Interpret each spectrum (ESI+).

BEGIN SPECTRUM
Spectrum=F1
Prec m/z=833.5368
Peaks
- {180.1021, 9%} = C10H14NO2+
- {200.1649, 23%} = C11H22NO2+
- {201.1219, 12%}
- {228.1598, 11%} = C12H22NO3+
- {229.1583, 7%} = C16H21O+
- {296.1993, 7%}
- {314.2028, 7%} = C10H28N5O6+
- {341.2426, 100%}
- {342.2464, 16%}
- {523.3394, 7%}
- {541.3599, 6%} = C27H49N4O7+
- {606.3951, 8%} = C29H56N3O10+
- {654.4381, 30%}
- {655.4480, 19%}
END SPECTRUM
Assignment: Likely formula C43H72N6O10 ([M+H]+, ion C43H73N6O10+). Class: Carboxylic acids and derivatives. Observed at 267 s.

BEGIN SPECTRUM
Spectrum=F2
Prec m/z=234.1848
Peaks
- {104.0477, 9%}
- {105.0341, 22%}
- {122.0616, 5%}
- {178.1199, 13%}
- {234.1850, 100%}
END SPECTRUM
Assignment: Ion formula C15H24NO+; adduct and structure open. This scan alone may not settle the call. Observed at 271 s.

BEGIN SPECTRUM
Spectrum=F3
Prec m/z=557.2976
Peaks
- {95.0825, 10%}
- {109.0995, 5%}
- {175.1108, 7%}
- {239.2369, 56%} = C16H31O+
- {240.2375, 8%}
- {257.2520, 8%}
- {291.1905, 11%}
- {313.2727, 100%} = C19H37O3+
- {314.2773, 25%}
- {315.2825, 14%}
- {331.2819, 45%}
- {332.2889, 11%}
END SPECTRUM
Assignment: A weak lead: SQMG 16:0, C25H48O11S, [M+H]+. This scan alone may not settle the call. Observed at 293 s.

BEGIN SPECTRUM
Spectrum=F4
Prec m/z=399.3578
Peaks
- {109.1017, 2%}
- {123.1182, 2%}
- {239.2372, 3%}
- {296.2948, 100%} = C19H38NO+
- {297.2964, 26%}
- {298.3009, 5%}
- {399.3595, 11%} = C23H47N2O3+ (precursor)
END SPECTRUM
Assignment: Likely pendecamaine, CCCCCCCCCCCCCCCC(=O)NCCC[N+](C)(C)CC(=O)[O-] or a close isomer (C23H46N2O3, [M+H]+). Observed at 301 s.
Structure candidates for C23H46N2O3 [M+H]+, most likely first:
  pendecamaine, CCCCCCCCCCCCCCCC(=O)NCCC[N+](C)(C)CC(=O)[O-]: 80%
  something else: 20%

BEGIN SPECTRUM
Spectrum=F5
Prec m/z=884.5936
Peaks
- {121.0644, 9%} = C8H9O+
- {131.0701, 7%} = C6H11O3+
- {133.0860, 35%} = C6H13O3+
- {147.0802, 12%} = C10H11O+
- {149.0961, 6%} = C10H13O+
- {165.0882, 17%}
- {175.1013, 7%}
- {177.1133, 13%} = C8H17O4+
- {184.0719, 10%}
- {233.1899, 41%} = C16H25O+
- {234.1924, 10%}
- {277.2174, 45%} = C18H29O2+
- {867.5659, 9%} = C44H83O16+ loss of NH3
- {884.5934, 100%} = C44H86NO16+ (precursor)
END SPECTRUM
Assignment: Tentative composition C44H86NO16+. Observed at 314 s.
Structure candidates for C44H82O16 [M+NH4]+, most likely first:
  CC(C)(C)CC(C)(C)c1ccc(OCCOCCOCCOCCOCCOCCOCCOCCOCCOCCOCCOCCOCCOCCOCCO)cc1: 42%
  CCCCCCCCc1ccc(OCCOCCOCCOCCOCCOCCOCCOCCOCCOCCOCCOCCOCCOCCOCCO)cc1: 12%
  something else: 46%

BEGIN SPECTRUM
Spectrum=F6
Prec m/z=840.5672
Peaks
- {121.0641, 10%} = C8H9O+
- {133.0850, 22%}
- {147.0796, 13%}
- {149.0954, 6%} = C10H13O+
- {165.0894, 8%}
- {175.0958, 5%} = C8H15O4+
- {177.1132, 12%} = C8H17O4+
- {233.1894, 24%} = C16H25O+
- {234.1923, 8%}
- {277.2153, 22%} = C18H29O2+
- {278.2209, 5%}
- {823.5396, 6%} = C42H79O15+ loss of NH3
- {824.5439, 5%}
- {840.5684, 100%} = C42H82NO15+ (precursor)
END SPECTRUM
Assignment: Likely formula C42H78O15 ([M+NH4]+, ion C42H82NO15+). This scan alone may not settle the call. Observed at 316 s.
Structure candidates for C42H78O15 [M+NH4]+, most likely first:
  Triton X-100.14, CC(C)(C)CC(C)(C)c1ccc(OCCOCCOCCOCCOCCOCCOCCOCCOCCOCCOCCOCCOCCOCCO)cc1: 30%
  CCCCCCCCc1ccc(OCCOCCOCCOCCOCCOCCOCCOCCOCCOCCOCCOCCOCCOCCO)cc1: 9%
  something else: 61%

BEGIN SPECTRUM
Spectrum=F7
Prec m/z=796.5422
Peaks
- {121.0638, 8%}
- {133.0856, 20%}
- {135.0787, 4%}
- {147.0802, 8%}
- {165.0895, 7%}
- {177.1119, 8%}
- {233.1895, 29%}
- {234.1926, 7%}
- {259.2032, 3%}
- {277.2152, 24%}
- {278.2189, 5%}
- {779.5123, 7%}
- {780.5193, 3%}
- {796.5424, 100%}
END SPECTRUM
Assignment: Tentative composition C40H78NO14+. Another ion of the same compound would help confirm this. Observed at 318 s.

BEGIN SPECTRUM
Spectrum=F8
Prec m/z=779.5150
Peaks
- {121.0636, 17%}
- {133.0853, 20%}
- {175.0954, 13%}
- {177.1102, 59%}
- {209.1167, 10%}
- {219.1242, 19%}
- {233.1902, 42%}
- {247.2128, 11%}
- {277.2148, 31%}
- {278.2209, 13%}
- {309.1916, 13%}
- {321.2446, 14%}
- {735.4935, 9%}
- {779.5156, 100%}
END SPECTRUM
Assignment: Tentative composition C40H75O14+. Observed at 318 s.

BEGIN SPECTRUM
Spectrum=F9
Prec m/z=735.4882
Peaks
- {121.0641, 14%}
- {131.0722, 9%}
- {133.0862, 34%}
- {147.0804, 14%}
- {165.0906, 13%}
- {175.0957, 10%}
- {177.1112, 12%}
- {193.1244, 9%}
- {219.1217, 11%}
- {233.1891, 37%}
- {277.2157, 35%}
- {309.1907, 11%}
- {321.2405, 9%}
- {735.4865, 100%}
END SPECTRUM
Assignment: Ion formula C38H71O13+; adduct and structure open. This scan alone may not settle the call. Observed at 319 s.

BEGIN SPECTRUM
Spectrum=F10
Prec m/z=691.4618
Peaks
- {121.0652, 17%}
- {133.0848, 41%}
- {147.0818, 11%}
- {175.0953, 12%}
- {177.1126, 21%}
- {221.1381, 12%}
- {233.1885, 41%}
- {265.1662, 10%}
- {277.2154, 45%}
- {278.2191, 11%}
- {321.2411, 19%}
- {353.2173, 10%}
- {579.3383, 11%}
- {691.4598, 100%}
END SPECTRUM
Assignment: Ion formula C36H67O12+; adduct and structure open. Another ion of the same compound would help confirm this. Observed at 320 s.

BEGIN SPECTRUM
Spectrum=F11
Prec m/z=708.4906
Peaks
- {121.0644, 3%} = C8H9O+
- {133.0857, 8%} = C6H13O3+
- {135.0790, 2%}
- {147.0807, 6%} = C10H11O+
- {149.0962, 2%} = C10H13O+
- {165.0907, 4%} = C10H13O2+
- {177.1122, 3%} = C8H17O4+
- {233.1898, 17%} = C16H25O+
- {234.1932, 3%}
- {277.2163, 11%} = C18H29O2+
- {278.2189, 2%}
- {691.4610, 11%} = C36H67O12+ loss of NH3
- {692.4633, 4%}
- {708.4900, 100%} = C36H70NO12+ (precursor)
END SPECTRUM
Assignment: [M+NH4]+ of C36H66O12; best candidate, uncertain: Octoxynol-11, CC(C)(C)CC(C)(C)c1ccc(OCCOCCOCCOCCOCCOCCOCCOCCOCCOCCOCCO)cc1. Observed at 321 s.
Structure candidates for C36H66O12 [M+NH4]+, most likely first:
  Octoxynol-11, CC(C)(C)CC(C)(C)c1ccc(OCCOCCOCCOCCOCCOCCOCCOCCOCCOCCOCCO)cc1: 50%
  CCCCCCCCc1ccc(OCCOCCOCCOCCOCCOCCOCCOCCOCCOCCOCCO)cc1: 11%
  something else: 39%

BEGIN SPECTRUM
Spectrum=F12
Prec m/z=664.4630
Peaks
- {121.0642, 5%} = C8H9O+
- {133.0858, 8%} = C6H13O3+
- {147.0802, 5%} = C10H11O+
- {165.0912, 5%} = C10H13O2+
- {177.1117, 4%} = C8H17O4+
- {209.1157, 2%}
- {233.1896, 15%} = C16H25O+
- {234.1926, 3%}
- {277.2157, 10%} = C18H29O2+
- {321.2402, 2%}
- {535.3099, 2%} = C26H47O11+
- {647.4346, 20%} = C34H63O11+ loss of NH3
- {648.4421, 9%}
- {664.4628, 100%} = C34H66NO11+ (precursor)
END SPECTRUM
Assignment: [M+NH4]+ of C34H62O11; best candidate, uncertain: Oxtoxynol-10, CC(C)(C)CC(C)(C)c1ccc(OCCOCCOCCOCCOCCOCCOCCOCCOCCOCCO)cc1. Class: Benzene and substituted derivatives. Observed at 321 s.
Structure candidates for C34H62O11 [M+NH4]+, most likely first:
  Oxtoxynol-10, CC(C)(C)CC(C)(C)c1ccc(OCCOCCOCCOCCOCCOCCOCCOCCOCCOCCO)cc1: 59%
  CCCCCCCCc1ccc(OCCOCCOCCOCCOCCOCCOCCOCCOCCOCCO)cc1: 10%
  CCCCCC(C)(C)c1ccc(OCCOCCOCCOCCOCCOCCOCCOCCOCCOCCO)cc1: 4%
  something else: 27%

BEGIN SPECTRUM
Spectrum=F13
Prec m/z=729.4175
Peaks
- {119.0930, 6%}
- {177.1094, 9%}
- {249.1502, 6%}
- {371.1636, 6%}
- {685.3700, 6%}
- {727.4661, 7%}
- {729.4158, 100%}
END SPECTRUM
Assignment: Tentative composition C36H66KO12+. Another ion of the same compound would help confirm this. Observed at 321 s.

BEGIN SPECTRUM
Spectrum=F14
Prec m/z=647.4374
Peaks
- {121.0644, 15%} = C8H9O+
- {133.0860, 31%} = C6H13O3+
- {147.0809, 9%} = C10H11O+
- {175.0967, 13%} = C8H15O4+
- {177.1118, 27%} = C8H17O4+
- {221.1379, 14%} = C10H21O5+
- {233.1894, 34%} = C16H25O+
- {265.1653, 10%} = C12H25O6+
- {277.2157, 30%} = C18H29O2+
- {309.1919, 7%} = C14H29O7+
- {321.2425, 14%} = C20H33O3+
- {535.3110, 19%} = C26H47O11+
- {536.3129, 7%}
- {647.4368, 100%} = C34H63O11+ (precursor)
END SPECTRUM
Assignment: [M+H]+ of C34H62O11; a weak lead is Oxtoxynol-10, CC(C)(C)CC(C)(C)c1ccc(OCCOCCOCCOCCOCCOCCOCCOCCOCCOCCO)cc1 or something close to it. Observed at 322 s.
Structure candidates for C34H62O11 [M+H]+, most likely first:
  Oxtoxynol-10, CC(C)(C)CC(C)(C)c1ccc(OCCOCCOCCOCCOCCOCCOCCOCCOCCOCCO)cc1: 36%
  CCCCCC(C)(C)c1ccc(OCCOCCOCCOCCOCCOCCOCCOCCOCCOCCO)cc1: 6%
  CCCCCCCCc1ccc(OCCOCCOCCOCCOCCOCCOCCOCCOCCOCCO)cc1: 3%
  something else: 55%

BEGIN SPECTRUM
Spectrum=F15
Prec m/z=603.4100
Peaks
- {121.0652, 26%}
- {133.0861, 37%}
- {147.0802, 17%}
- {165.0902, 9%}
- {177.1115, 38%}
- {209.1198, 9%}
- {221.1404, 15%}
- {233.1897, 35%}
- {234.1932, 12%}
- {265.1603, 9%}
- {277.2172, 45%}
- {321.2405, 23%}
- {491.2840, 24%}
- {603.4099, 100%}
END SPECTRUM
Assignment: Low-mass fragments fit 133.0861 C6H13O3+, 121.0652 C8H9O+. Commonly read as 133.0861 (polyethylene glycol unit), though other structures fit. Formula: undetermined. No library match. Observed at 323 s.

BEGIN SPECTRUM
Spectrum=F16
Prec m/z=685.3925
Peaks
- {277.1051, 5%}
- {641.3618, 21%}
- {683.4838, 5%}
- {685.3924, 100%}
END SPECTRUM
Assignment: Tentative composition C34H62KO11+. Another ion of the same compound would help confirm this. Observed at 324 s.

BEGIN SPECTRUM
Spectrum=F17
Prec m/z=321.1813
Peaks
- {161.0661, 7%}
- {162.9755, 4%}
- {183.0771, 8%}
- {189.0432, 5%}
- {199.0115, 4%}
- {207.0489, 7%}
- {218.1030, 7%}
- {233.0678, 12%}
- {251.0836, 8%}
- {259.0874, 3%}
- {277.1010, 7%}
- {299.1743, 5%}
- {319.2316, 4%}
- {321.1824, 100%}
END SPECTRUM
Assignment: Tentative composition C20H26NaO2+. Another ion of the same compound would help confirm this. Observed at 324 s.

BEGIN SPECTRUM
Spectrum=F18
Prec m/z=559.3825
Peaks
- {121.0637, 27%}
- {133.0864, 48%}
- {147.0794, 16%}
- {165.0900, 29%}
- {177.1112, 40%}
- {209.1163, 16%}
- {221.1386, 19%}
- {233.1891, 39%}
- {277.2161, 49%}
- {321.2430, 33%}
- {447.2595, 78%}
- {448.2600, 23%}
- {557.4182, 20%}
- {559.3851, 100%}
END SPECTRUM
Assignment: Tentative composition C30H55O9+. Another ion of the same compound would help confirm this. Observed at 324 s.

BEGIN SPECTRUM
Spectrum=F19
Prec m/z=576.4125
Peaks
- {121.0650, 10%} = C8H9O+
- {133.0865, 9%} = C6H13O3+ (piece *CCOCCOCCO)
- {147.0806, 8%} = C10H11O+
- {165.0912, 6%} = C10H13O2+
- {177.1125, 5%} = C8H17O4+ (piece *CCOCCOCCOCCO)
- {233.1899, 25%} = C16H25O+ (piece *CCOc1ccc(C(C)(C)CC(C)(C)C)cc1)
- {234.1930, 4%}
- {277.2163, 11%} = C18H29O2+ (piece *CCOCCOc1ccc(C(C)(C)CC(C)(C)C)cc1)
- {321.2421, 4%}
- {447.2587, 9%} = C22H39O9+ (piece *c1ccc(OCCOCCOCCOCCOCCOCCOCCOCCO)cc1)
- {559.3847, 57%} = C30H55O9+ loss of NH3
- {560.3882, 17%}
- {561.3891, 3%}
- {576.4129, 100%} = C30H58NO9+ (precursor)
END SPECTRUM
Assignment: [M+NH4]+ of C30H54O9, probably Anapoe-X-114, CC(C)(C)CC(C)(C)c1ccc(OCCOCCOCCOCCOCCOCCOCCOCCO)cc1. Class: Benzene and substituted derivatives. Observed at 325 s.
Structure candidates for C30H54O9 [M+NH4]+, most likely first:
  Anapoe-X-114, CC(C)(C)CC(C)(C)c1ccc(OCCOCCOCCOCCOCCOCCOCCOCCO)cc1: 74%
  CCCCCCCCc1ccc(OCCOCCOCCOCCOCCOCCOCCOCCO)cc1: 4%
  something else: 22%

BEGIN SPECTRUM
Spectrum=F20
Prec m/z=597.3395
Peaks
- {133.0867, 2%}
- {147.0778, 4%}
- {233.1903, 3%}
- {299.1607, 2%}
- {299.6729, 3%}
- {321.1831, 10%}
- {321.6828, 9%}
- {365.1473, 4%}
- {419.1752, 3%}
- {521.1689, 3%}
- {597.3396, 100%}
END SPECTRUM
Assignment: Ion formula C30H54KO9+; adduct and structure open. Another ion of the same compound would help confirm this. Observed at 325 s.

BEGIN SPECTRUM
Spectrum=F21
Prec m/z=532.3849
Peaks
- {121.0653, 11%} = C8H9O+
- {133.0862, 10%}
- {147.0804, 6%} = C10H11O+
- {165.0904, 6%} = C10H13O2+
- {177.1128, 10%}
- {233.1900, 16%} = C16H25O+ (piece *CCOc1ccc(C(C)(C)CC(C)(C)C)cc1)
- {277.2160, 11%} = C18H29O2+ (piece *CCOCCOc1ccc(C(C)(C)CC(C)(C)C)cc1)
- {321.2419, 6%}
- {403.2331, 25%} = C20H35O8+ (piece *c1ccc(OCCOCCOCCOCCOCCOCCOCCO)cc1)
- {404.2371, 6%}
- {515.3584, 77%} = C28H51O8+ loss of NH3
- {516.3610, 28%}
- {517.3623, 5%}
- {532.3856, 100%} = C28H54NO8+ (precursor)
END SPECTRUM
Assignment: [M+NH4]+ of C28H50O8, probably CC(C)(C)CC(C)(C)c1ccc(OCCOCCOCCOCCOCCOCCOCCO)cc1. Observed at 327 s.
Structure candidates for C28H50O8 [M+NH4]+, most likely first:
  CC(C)(C)CC(C)(C)c1ccc(OCCOCCOCCOCCOCCOCCOCCO)cc1: 76%
  CCCCCC(C)(C)c1ccc(OCCOCCOCCOCCOCCOCCOCCO)cc1: 4%
  something else: 20%

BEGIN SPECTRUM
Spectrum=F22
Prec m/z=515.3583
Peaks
- {121.0643, 26%} = C8H9O+
- {133.0870, 51%}
- {147.0808, 22%} = C10H11O+
- {165.0911, 20%} = C10H13O2+
- {177.1120, 43%}
- {209.1170, 24%} = C12H17O3+
- {221.1373, 15%}
- {233.1895, 43%} = C16H25O+
- {277.2158, 48%} = C18H29O2+
- {278.2213, 11%}
- {321.2426, 35%} = C20H33O3+
- {403.2332, 91%} = C20H35O8+
- {404.2371, 23%}
- {515.3583, 100%} = C28H51O8+ (precursor)
END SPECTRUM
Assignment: [M+H]+ of C28H50O8; best candidate, uncertain: CC(C)(C)CC(C)(C)c1ccc(OCCOCCOCCOCCOCCOCCOCCO)cc1. Class: Benzene and substituted derivatives. Observed at 327 s.
Structure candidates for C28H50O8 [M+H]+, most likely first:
  CC(C)(C)CC(C)(C)c1ccc(OCCOCCOCCOCCOCCOCCOCCO)cc1: 63%
  something else: 37%

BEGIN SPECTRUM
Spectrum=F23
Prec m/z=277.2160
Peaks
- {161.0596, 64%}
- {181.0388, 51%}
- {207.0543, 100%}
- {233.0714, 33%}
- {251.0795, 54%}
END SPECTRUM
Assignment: Tentative composition C18H29O2+. Observed at 327 s.

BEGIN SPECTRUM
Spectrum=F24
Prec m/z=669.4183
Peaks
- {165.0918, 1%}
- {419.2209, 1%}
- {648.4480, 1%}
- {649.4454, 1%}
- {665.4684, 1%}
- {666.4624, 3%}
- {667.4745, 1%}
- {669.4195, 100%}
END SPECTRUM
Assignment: Tentative composition C34H62NaO11+. Another ion of the same compound would help confirm this. Observed at 328 s.

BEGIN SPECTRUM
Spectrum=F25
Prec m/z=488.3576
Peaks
- {121.0649, 11%} = C8H9O+
- {133.0865, 6%}
- {147.0803, 7%} = C10H11O+
- {165.0900, 7%}
- {177.1125, 9%}
- {233.1898, 13%} = C16H25O+ (piece *CCOc1ccc(C(C)(C)CC(C)(C)C)cc1)
- {234.1937, 5%}
- {277.2156, 12%}
- {359.2071, 58%} = C18H31O7+ (piece *c1ccc(OCCOCCOCCOCCOCCOCCO)cc1)
- {360.2098, 11%}
- {471.3327, 100%} = C26H47O7+ loss of NH3
- {472.3350, 24%}
- {473.3387, 6%}
- {488.3593, 47%} = C26H50NO7+ (precursor)
END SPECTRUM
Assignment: [M+NH4]+ of C26H46O7, probably CC(C)(C)CC(C)(C)c1ccc(OCCOCCOCCOCCOCCOCCO)cc1. Class: Benzene and substituted derivatives. Observed at 329 s.
Structure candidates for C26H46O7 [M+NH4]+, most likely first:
  CC(C)(C)CC(C)(C)c1ccc(OCCOCCOCCOCCOCCOCCO)cc1: 76%
  something else: 24%

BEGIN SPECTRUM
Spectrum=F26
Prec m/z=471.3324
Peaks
- {121.0648, 18%} = C8H9O+
- {133.0860, 21%}
- {147.0801, 9%} = C10H11O+
- {165.0914, 19%} = C10H13O2+
- {177.1123, 21%}
- {209.1170, 10%} = C12H17O3+
- {233.1905, 18%} = C16H25O+
- {271.1529, 7%}
- {277.2156, 28%} = C18H29O2+
- {278.2200, 5%}
- {321.2423, 7%} = C20H33O3+
- {359.2075, 100%} = C18H31O7+
- {360.2110, 17%}
- {471.3323, 52%} = C26H47O7+ (precursor)
END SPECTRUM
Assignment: [M+H]+ of C26H46O7; best candidate, uncertain: CC(C)(C)CC(C)(C)c1ccc(OCCOCCOCCOCCOCCOCCO)cc1. Class: Benzene and substituted derivatives. Observed at 329 s.
Structure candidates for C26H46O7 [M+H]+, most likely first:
  CC(C)(C)CC(C)(C)c1ccc(OCCOCCOCCOCCOCCOCCO)cc1: 60%
  something else: 40%

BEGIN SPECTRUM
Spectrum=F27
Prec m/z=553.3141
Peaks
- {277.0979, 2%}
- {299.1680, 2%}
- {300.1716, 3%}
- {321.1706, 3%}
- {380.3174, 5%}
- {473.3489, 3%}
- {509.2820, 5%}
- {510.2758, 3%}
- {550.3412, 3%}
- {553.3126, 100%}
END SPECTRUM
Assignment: Tentative composition C28H50KO8+. Another ion of the same compound would help confirm this. Observed at 330 s.

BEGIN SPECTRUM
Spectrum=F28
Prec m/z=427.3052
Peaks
- {121.0642, 19%} = C8H9O+
- {133.0864, 22%}
- {163.1126, 6%} = C11H15O+
- {165.0912, 27%} = C10H13O2+
- {177.1115, 11%}
- {209.1168, 16%} = C12H17O3+
- {227.1289, 11%} = C12H19O4+
- {233.1893, 11%} = C16H25O+ (piece *CCOc1ccc(C(C)(C)CC(C)(C)C)cc1)
- {271.1550, 8%} = C14H23O5+
- {277.2164, 15%} = C18H29O2+ (piece *CCOCCOc1ccc(C(C)(C)CC(C)(C)C)cc1)
- {315.1808, 100%} = C16H27O6+ (piece *c1ccc(OCCOCCOCCOCCOCCO)cc1)
- {316.1838, 26%}
- {321.2456, 6%}
- {427.3051, 30%} = C24H43O6+ (precursor)
END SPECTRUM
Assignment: [M+H]+ of C24H42O6, probably CC(C)(C)CC(C)(C)c1ccc(OCCOCCOCCOCCOCCO)cc1. Class: Benzene and substituted derivatives. Observed at 331 s.
Structure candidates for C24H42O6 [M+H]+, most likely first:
  CC(C)(C)CC(C)(C)c1ccc(OCCOCCOCCOCCOCCO)cc1: 72%
  something else: 28%

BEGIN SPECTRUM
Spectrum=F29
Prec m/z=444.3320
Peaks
- {121.0648, 15%} = C8H9O+
- {133.0848, 6%}
- {147.0806, 5%} = C10H11O+
- {149.0949, 4%}
- {165.0898, 12%}
- {209.1167, 5%} = C12H17O3+
- {233.1907, 14%} = C16H25O+ (piece *CCOc1ccc(C(C)(C)CC(C)(C)C)cc1)
- {277.2152, 7%}
- {315.1808, 100%} = C16H27O6+ (piece *c1ccc(OCCOCCOCCOCCOCCO)cc1)
- {316.1832, 15%}
- {427.3047, 92%} = C24H43O6+ loss of NH3
- {428.3079, 26%}
- {429.3085, 6%}
- {444.3302, 25%} = C24H46NO6+ (precursor)
END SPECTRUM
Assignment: [M+NH4]+ of C24H42O6, probably CC(C)(C)CC(C)(C)c1ccc(OCCOCCOCCOCCOCCO)cc1. Observed at 332 s.
Structure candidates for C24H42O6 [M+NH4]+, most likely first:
  CC(C)(C)CC(C)(C)c1ccc(OCCOCCOCCOCCOCCO)cc1: 74%
  CCCCCC(C)(C)c1ccc(OCCOCCOCCOCCOCCO)cc1: 5%
  something else: 21%

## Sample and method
Organism: Cyanobacteria
MS platform: maXis
Project: Cyanobacteria Plate 32 33 34
Keywords: cyanobacterial extracts
